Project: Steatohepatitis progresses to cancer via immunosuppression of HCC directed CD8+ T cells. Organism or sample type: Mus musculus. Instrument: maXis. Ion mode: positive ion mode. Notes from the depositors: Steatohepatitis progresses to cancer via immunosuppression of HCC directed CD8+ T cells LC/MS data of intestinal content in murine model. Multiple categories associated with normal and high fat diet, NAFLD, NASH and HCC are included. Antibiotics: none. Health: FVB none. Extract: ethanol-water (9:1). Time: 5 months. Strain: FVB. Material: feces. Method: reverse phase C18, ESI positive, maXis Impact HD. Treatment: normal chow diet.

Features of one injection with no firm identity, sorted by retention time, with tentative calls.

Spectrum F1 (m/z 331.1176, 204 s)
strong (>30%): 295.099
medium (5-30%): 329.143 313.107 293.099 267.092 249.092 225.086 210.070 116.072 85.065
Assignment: Ion formula probably C18H19O6+.

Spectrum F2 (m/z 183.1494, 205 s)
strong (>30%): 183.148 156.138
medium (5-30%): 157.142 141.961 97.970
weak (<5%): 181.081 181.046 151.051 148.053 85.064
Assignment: C10H19N2O+; most likely C10H18N2O as [M+H]+. No structure assigned. (p = 0.89).
Annotated peaks: 85.064 = C5H9O+ (C5H10N2 lost); 156.138 = C9H18NO+ (HCN lost); 183.148 = precursor

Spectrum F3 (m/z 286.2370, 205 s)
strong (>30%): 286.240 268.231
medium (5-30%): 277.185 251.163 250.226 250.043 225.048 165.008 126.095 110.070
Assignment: Ion formula probably C16H32NO3+. A better scan would help confirm this. Much of the strong signal is not assigned to this ion.

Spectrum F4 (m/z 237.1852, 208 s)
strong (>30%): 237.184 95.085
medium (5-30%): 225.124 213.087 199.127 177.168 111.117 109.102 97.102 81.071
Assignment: Ion formula C15H25O2+; adduct and structure open.

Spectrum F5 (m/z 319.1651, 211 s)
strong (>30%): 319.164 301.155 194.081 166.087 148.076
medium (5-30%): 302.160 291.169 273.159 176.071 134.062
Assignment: C17H23N2O4+; most likely C17H22N2O4 as [M+H]+. No structure assigned. A better scan would help confirm this. (p = 0.73).
Possible structures for C17H22N2O4 [M+H]+ (probability): CCc1c(Cc2[nH]c(C(=O)O)c(C)c2CC)[nH]c(C(=O)O)c1C: 11%; something else: 89%
Annotated peaks: 148.076 = C9H10NO+; 166.087 = C9H12NO2+; 176.071 = C10H10NO2+; 194.081 = C10H12NO3+; 301.155 = C17H21N2O3+ (H2O lost); 319.164 = precursor

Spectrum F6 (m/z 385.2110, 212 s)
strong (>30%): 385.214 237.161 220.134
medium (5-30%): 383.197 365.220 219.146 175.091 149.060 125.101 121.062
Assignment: Ion formula C22H29N2O4+; adduct and structure open. A better scan would help confirm this. (p = 0.90).
Annotated peaks: 149.060 = C9H9O2+; 220.134 = C13H18NO2+; 237.161 = C13H21N2O2+; 385.214 = precursor

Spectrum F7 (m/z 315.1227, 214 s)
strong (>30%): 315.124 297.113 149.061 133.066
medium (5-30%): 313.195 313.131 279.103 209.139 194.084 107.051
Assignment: C18H19O5+; most likely C18H18O5 as [M+H]+. No structure assigned.

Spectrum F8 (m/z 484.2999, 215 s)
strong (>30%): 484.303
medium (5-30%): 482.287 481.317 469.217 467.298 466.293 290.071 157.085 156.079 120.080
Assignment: Candidate ion formulas, none certain: C24H42N3O7+ 0.09.

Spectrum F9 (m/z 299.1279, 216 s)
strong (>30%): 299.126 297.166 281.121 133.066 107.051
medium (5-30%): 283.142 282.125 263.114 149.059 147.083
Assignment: Unknown.

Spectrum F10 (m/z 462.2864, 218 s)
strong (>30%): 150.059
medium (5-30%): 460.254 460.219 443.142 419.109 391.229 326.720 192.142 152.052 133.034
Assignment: Unassigned.

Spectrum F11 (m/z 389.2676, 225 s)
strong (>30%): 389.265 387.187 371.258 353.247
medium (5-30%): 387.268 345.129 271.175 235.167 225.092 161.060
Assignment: Neutral losses: H2O to 371.258, 2 H2O to 353.247.

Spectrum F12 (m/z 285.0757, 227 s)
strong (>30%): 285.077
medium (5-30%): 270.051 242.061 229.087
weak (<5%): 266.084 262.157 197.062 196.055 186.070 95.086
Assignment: Ion formula C16H13O5+; adduct and structure open.

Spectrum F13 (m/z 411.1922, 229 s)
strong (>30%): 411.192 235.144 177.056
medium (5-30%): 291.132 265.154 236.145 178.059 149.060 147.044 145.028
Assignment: [M+H]+ of C23H26N2O5; best candidate, uncertain: COc1cc(C=CC(=O)NCCCCNC(=O)C=Cc2ccc(O)cc2)ccc1O. (p = 0.68).
Possible structures for C23H26N2O5 [M+H]+ (probability): COc1cc(C=CC(=O)NCCCCNC(=O)C=Cc2ccc(O)cc2)ccc1O: 68%; Coumaroyl feruloylputrescine, COc1cc(C=CC(=O)N(CCCCN)C(=O)C=Cc2ccc(O)cc2)ccc1O: 4%; something else: 28%
Annotated peaks: 145.028 = C9H5O2+; 147.044 = C9H7O2+; 149.060 = C9H9O2+; 177.056 = C10H9O3+; 235.144 = C13H19N2O2+; 411.192 = precursor

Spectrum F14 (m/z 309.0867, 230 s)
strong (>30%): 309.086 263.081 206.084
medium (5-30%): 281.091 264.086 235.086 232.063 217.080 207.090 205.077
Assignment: [M+H]+ of C17H12N2O4, probably Flazin, O=C(O)c1cc2c([nH]c3ccccc32)c(-c2ccc(CO)o2)n1. (p = 0.79).
Possible structures for C17H12N2O4 [M+H]+ (probability): Flazin, O=C(O)c1cc2c([nH]c3ccccc32)c(-c2ccc(CO)o2)n1: 79%; something else: 21%
Annotated peaks: 205.077 = C14H9N2+; 206.084 = C14H10N2+•; 235.086 = C15H11N2O+ (C2H2O3 lost); 263.081 = C16H11N2O2+ (CH2O2 lost); 309.086 = precursor

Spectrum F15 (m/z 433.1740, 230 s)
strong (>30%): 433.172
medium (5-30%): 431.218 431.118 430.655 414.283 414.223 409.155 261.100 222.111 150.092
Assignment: Ion formula C23H26N2NaO5+; adduct and structure open. This ion alone may not settle the call.

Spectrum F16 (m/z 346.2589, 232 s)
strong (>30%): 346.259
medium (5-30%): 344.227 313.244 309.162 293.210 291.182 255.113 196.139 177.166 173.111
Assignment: Ion formula probably C18H36NO5+. A better scan would help confirm this. Much of the strong signal is not assigned to this ion.

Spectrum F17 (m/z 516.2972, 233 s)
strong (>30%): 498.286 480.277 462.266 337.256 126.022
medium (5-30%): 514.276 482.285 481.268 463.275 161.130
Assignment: Ion formula probably C26H46NO7S+. Class: Steroids and steroid derivatives. (p = 0.60).
Possible structures for C26H45NO7S [M+H]+ (probability): taurohyocholic acid, CC(CCC(=O)NCCS(=O)(=O)O)C1CCC2C3C(O)C(O)C4CC(O)CCC4(C)C3CCC12C: 8%; CC(CCC(=O)NCCS(=O)(=O)O)C1CCC2C3(O)CCC4CC(O)CCC4(C)C3CC(O)C12C: 4%; something else: 88%
Annotated peaks: 126.022 = C2H8NO3S+; 337.256 = C21H37OS+; 463.275 = C26H41NO4S+•; 480.277 = C26H42NO5S+ (2 H2O lost)

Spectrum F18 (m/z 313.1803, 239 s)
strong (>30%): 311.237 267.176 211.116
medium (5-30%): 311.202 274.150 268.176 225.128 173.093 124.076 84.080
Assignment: Neutral losses: CH2O2 to 267.176. By mass alone: 124.076 C7H10NO+.

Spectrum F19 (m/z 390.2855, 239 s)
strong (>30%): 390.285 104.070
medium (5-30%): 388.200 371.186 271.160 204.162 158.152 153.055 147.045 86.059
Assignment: By mass alone: 153.055 C8H9O3+.

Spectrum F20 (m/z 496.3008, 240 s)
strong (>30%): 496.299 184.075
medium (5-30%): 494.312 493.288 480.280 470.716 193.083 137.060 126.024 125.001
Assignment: Unassigned.

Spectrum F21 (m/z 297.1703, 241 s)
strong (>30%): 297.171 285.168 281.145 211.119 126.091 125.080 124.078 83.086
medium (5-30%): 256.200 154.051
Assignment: By mass alone: 83.086 C6H11+.

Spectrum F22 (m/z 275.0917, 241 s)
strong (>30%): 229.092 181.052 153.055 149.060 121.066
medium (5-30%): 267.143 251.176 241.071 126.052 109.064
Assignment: By mass alone: 153.055 C8H9O3+.

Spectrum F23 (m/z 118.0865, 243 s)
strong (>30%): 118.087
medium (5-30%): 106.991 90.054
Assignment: Ion formula probably C5H12NO2+. A better scan would help confirm this.

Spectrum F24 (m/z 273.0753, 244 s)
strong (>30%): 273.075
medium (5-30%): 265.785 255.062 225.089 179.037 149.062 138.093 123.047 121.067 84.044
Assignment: Ion formula probably C15H13O5+. Much of the strong signal is not assigned to this ion.

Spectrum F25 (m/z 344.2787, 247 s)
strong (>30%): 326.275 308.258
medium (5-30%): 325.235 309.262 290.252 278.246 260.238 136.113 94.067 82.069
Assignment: Ion formula C19H38NO4+; adduct and structure open.

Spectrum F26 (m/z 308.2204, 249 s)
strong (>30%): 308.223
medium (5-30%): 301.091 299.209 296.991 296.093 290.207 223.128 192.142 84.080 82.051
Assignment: Ion formula C18H30NO3+; adduct and structure open. A better scan would help confirm this.

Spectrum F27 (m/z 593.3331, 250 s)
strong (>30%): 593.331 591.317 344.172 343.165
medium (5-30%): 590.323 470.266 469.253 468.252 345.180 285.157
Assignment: C33H45N4O6+; most likely C33H44N4O6 as [M+H]+. No structure assigned. A better scan would help confirm this. (p = 0.82).
Possible structures for C33H44N4O6 [M+H]+ (probability): CCC1=C(C)C(=O)NC1CC1=NC(=Cc2[nH]c(CC3NC(=O)C(CC)C3C)c(C)c2CCC(=O)O)C(CCC(=O)O)=C1C (in silico): 10%; CCC=C(C)C(Cc1[nH]c(C=C2N=C(CC3NC(=O)C(C)=C3CC)C(C)=C2CCC(=O)O)c(CCC(=O)O)c1C)NC=O: 3%; something else: 87%
Annotated peaks: 285.157 = C12H21N4O4+; 343.165 = C19H23N2O4+; 345.180 = C19H25N2O4+; 468.252 = C31H34NO3+; 470.266 = C26H36N3O5+; 593.331 = precursor

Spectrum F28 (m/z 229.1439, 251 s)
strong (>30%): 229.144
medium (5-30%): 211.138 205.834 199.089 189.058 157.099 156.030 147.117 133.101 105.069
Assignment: Ion formula probably C12H21O4+.

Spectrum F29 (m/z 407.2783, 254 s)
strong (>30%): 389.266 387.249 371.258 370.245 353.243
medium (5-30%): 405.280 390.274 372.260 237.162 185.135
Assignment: Neutral losses: 2 H2O to 371.258.

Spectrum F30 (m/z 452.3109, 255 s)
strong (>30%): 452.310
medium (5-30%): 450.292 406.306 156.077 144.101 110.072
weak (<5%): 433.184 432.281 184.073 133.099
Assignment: Ion formula probably C24H42N3O5+. A better scan would help confirm this.

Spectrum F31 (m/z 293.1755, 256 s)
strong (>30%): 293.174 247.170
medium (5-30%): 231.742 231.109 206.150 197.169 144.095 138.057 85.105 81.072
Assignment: Ion formula probably C17H25O4+.

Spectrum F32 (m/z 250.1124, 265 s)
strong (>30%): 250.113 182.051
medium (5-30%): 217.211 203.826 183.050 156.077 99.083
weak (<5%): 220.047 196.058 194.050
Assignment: Ion formula probably C11H16N5S+. A better scan would help confirm this.

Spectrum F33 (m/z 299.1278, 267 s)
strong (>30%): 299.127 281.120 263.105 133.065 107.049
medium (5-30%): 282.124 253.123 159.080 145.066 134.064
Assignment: Ion formula C18H19O4+; adduct and structure open. A better scan would help confirm this. (p = 0.98).
Annotated peaks: 107.049 = C7H7O+; 133.065 = C9H9O+; 159.080 = C11H11O+; 253.123 = C17H17O2+ (CH2O2 lost); 299.127 = precursor

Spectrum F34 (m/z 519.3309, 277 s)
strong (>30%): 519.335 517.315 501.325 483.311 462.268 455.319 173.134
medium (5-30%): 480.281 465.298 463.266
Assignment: Ion formula probably C30H47O7+. A better scan would help confirm this.
